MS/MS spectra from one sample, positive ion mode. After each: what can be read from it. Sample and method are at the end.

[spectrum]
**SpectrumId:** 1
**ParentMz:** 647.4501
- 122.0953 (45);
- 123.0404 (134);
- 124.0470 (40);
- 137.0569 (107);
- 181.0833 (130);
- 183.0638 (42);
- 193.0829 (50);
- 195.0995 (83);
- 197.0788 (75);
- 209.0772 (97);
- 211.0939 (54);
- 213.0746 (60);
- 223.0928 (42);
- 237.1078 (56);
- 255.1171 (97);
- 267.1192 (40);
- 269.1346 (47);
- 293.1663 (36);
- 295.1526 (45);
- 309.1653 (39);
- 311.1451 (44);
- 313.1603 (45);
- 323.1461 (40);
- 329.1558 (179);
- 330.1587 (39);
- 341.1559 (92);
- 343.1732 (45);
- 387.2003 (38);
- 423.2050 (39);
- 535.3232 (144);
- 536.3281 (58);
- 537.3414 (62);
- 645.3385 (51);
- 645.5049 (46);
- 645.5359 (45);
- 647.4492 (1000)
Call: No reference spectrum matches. Tentative formulas, best first: C36H64NaO8+, score 0.19. Retention time: 458 s.

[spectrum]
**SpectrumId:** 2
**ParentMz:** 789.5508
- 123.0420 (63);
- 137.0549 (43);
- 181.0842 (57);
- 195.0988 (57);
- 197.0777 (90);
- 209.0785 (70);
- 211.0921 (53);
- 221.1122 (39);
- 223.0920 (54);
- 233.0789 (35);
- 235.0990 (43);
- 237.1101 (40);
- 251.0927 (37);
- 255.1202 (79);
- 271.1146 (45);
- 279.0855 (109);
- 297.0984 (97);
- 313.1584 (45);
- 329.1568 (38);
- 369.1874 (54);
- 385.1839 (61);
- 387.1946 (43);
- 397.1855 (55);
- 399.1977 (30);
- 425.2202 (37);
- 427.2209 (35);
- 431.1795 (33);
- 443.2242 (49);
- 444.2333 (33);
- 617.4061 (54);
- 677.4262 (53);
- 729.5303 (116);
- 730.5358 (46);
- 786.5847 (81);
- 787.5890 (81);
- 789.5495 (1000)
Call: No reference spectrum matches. No confident formula. Precursor loses C2H4O2 to 729.5303. Retention time: 497 s.

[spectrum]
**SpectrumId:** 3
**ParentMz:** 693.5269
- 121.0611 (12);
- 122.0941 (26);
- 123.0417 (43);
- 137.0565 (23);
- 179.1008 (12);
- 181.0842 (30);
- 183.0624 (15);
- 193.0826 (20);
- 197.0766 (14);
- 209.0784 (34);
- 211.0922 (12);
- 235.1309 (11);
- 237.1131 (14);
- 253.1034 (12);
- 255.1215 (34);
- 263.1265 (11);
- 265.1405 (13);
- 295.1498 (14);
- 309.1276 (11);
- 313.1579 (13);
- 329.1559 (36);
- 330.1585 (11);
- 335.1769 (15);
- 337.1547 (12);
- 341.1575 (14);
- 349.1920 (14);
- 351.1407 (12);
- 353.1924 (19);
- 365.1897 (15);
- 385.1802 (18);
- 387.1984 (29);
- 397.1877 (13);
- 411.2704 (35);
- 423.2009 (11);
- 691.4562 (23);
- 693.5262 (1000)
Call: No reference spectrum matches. Tentative formulas, best first: C39H74NaO8+, score 0.15. Retention time: 487 s.

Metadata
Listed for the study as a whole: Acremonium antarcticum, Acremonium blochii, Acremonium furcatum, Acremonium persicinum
Instrument: impact HD
Preparation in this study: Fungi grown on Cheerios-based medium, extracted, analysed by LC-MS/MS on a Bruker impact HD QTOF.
Method: LC-MS/MS, Bruker impact HD
Medium: Cheerios-based medium
Title: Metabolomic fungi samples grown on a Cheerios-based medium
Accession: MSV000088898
